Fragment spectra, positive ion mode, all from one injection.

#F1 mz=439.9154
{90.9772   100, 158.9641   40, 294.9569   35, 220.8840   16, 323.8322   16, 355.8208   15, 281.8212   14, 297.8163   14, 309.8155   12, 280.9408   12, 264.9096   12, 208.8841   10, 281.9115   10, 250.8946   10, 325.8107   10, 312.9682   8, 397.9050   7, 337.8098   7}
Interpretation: Likely inorganic or metal-containing ion. (p = 0.80). tR 4532 s.

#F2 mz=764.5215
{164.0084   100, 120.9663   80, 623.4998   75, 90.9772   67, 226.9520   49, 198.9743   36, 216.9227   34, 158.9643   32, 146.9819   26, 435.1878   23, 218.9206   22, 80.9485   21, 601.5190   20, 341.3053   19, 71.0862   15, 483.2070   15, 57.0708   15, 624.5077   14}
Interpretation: Ion C41H76NNaO8P+, likely [M+Na]+ of C41H76NO8P; structure open. tR 4533 s.

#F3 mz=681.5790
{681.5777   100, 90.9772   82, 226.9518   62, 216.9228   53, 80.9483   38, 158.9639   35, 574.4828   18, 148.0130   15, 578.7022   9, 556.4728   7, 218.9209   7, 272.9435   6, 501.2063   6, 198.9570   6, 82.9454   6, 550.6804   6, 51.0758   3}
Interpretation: Likely inorganic or metal-containing ion. (p = 0.80). tR 4535 s.

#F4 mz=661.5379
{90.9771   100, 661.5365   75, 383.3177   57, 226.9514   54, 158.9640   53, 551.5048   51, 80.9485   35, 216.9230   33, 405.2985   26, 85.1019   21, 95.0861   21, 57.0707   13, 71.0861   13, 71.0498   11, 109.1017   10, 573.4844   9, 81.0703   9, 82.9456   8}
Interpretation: Composition C39H74NaO6+; not identified further. tR 4539 s.

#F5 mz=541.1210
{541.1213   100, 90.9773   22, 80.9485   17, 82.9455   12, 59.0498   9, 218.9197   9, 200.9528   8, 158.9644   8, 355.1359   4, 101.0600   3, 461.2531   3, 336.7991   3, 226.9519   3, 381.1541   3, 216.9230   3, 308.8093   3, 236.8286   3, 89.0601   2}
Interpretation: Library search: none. Formula: undetermined. Small ions: 101.0600 C5H9O2+, 89.0601 C4H9O2+, 59.0498 C3H7O+. tR 4544 s.

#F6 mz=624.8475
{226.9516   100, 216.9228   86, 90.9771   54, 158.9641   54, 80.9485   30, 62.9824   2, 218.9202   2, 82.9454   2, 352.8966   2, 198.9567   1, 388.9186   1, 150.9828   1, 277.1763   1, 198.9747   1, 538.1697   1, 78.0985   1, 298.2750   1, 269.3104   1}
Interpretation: Likely inorganic or metal-containing ion. (p = 0.80). tR 4547 s.

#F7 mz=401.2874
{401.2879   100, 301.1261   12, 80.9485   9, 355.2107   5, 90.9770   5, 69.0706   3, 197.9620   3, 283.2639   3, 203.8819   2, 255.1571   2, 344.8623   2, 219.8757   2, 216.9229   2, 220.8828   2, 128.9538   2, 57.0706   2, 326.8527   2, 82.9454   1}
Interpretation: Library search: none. Formula: undetermined. Small ions: 69.0706 C5H9+, 57.0706 C4H9+. tR 4548 s.

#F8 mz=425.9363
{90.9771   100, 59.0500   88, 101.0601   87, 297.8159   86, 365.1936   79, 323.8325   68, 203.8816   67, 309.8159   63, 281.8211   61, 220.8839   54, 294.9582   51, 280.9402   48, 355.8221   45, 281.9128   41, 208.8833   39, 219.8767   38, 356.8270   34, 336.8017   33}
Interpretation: Likely inorganic or metal-containing ion. (p = 0.80). tR 4550 s.

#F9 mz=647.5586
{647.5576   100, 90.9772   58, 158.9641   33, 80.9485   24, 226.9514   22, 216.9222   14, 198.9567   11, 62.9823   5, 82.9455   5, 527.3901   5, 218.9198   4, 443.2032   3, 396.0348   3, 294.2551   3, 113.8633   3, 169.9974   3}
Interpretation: Likely inorganic or metal-containing ion. (p = 0.80). tR 4551 s.

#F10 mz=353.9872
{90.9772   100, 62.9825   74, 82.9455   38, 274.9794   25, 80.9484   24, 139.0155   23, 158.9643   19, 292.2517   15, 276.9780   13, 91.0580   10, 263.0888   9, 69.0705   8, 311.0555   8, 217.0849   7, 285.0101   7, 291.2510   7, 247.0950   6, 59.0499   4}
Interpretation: Likely inorganic or metal-containing ion. (p = 0.80). tR 4551 s.

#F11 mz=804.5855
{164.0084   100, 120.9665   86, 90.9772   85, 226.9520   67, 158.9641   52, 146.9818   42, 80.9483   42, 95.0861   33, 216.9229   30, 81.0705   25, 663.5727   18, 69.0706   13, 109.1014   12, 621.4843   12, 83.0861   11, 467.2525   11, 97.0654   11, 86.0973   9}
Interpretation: Best ion formula, uncertain: C45H84NNaO7P+. Some main peaks are unassigned, so the spectrum may be mixed. tR 4551 s.

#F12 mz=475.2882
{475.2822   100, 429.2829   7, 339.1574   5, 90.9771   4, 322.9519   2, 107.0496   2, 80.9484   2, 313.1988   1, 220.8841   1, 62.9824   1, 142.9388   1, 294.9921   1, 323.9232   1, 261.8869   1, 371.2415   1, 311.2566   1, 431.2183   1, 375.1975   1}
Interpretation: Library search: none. Formula: undetermined. Mass differences fit CH2O2 to 429.2829. Small ions: 107.0496 C7H7O+. tR 4554 s.

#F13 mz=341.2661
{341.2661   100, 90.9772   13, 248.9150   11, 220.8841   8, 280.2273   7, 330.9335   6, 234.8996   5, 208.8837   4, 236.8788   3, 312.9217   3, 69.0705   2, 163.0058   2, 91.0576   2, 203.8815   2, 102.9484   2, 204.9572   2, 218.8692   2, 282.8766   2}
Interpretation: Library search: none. Formula: undetermined. Small ions: 69.0705 C5H9+. tR 4555 s.

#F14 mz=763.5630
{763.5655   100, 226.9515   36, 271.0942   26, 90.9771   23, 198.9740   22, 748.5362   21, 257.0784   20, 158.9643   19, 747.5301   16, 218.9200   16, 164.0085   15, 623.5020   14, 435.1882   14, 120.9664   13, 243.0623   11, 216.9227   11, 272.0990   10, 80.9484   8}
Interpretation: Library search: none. Formula: undetermined. tR 4558 s.

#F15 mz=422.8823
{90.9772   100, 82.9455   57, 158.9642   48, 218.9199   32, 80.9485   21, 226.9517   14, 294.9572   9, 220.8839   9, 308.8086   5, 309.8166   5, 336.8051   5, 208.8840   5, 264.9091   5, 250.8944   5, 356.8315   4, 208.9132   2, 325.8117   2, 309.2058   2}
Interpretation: Likely inorganic or metal-containing ion. (p = 0.80). tR 4559 s.

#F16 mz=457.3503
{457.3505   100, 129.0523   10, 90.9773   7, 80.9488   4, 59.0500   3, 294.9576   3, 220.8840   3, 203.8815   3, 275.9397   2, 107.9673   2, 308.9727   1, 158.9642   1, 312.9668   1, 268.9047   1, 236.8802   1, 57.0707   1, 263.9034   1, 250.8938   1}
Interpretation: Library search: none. Formula: undetermined. Small ions: 59.0500 C3H7O+, 57.0707 C4H9+. tR 4561 s.

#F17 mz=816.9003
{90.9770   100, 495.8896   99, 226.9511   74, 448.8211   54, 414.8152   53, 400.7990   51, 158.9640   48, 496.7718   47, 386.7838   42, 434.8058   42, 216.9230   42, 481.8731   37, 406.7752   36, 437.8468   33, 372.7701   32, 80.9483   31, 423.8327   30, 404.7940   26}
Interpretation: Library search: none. Formula: undetermined. tR 4564 s.

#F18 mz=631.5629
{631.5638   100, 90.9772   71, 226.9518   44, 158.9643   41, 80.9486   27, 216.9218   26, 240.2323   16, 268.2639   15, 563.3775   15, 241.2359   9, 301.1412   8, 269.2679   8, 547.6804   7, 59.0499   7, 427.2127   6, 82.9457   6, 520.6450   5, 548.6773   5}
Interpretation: Likely inorganic or metal-containing ion. (p = 0.80). tR 4564 s.

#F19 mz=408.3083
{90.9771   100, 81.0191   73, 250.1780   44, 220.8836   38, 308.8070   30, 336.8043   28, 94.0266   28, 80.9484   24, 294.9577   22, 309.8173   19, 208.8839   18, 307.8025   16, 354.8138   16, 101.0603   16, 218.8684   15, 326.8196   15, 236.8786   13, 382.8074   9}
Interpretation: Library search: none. Formula: undetermined. Small ions: 101.0603 C5H9O2+. tR 4567 s.

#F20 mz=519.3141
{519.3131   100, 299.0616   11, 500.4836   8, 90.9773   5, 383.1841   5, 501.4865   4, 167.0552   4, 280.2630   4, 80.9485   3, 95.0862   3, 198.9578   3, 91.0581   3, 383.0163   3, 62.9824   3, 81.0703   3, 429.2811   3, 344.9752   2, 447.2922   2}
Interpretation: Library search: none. Formula: undetermined. Small ions: 95.0862 C7H11+, 81.0703 C6H9+. tR 4568 s.

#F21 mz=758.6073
{197.0810   100 <C10H13O4+>, 81.0706   68 <C6H9+>, 95.0862   40 <C7H11+>, 237.1124   26 <C13H17O4+>, 90.9771   25, 235.0965   23 <C13H15O4+>, 109.1016   20 <C8H13+>, 107.0860   20 <C8H11+>, 121.1014   19 <C9H13+>, 226.9519   19, 184.0737   17 <C9H12O4+•>, 158.9640   17, 93.0705   15 <C7H9+>, 69.0706   14 <C5H9+>, 216.9235   13, 123.1171   13 <C9H15+>, 263.1296   13 <C15H19O4+>, 67.0549   13 <C5H7+>}
Interpretation: Best ion formula, uncertain: C50H80NO4+. (p = 0.66). tR 4570 s.

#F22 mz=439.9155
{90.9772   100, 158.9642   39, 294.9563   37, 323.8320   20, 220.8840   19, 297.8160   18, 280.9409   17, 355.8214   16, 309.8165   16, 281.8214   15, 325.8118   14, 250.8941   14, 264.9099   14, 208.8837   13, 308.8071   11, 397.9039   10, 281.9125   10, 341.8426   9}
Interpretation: Likely inorganic or metal-containing ion. (p = 0.80). tR 4570 s.

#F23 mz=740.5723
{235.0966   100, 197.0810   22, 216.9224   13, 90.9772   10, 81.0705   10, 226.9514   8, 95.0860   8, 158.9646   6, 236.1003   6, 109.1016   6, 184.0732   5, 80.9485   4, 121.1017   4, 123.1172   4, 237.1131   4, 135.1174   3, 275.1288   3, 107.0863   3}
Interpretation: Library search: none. Formula: undetermined. Small ions: 109.1016 C8H13+, 95.0860 C7H11+, 81.0705 C6H9+. tR 4572 s.

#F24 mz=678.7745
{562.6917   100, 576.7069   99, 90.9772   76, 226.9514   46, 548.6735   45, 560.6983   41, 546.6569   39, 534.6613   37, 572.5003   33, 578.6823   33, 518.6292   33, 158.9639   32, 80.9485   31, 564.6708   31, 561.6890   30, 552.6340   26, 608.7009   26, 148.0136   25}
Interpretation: Likely inorganic or metal-containing ion. (p = 0.80). tR 4573 s.

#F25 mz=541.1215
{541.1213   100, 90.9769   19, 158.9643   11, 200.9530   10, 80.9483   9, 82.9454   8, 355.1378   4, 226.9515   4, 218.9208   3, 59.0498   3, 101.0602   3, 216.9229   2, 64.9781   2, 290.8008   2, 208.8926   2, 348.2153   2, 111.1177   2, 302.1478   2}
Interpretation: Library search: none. Formula: undetermined. Small ions: 111.1177 C8H15+, 101.0602 C5H9O2+, 59.0498 C3H7O+. tR 4573 s.

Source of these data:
Species: Bathymodiolus puteoserpentis
Acquired on: Q Exactive
Preparation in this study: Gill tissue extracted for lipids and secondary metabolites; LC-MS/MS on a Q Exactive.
Material: gill tissue
Data set: Bathymodiolus comp
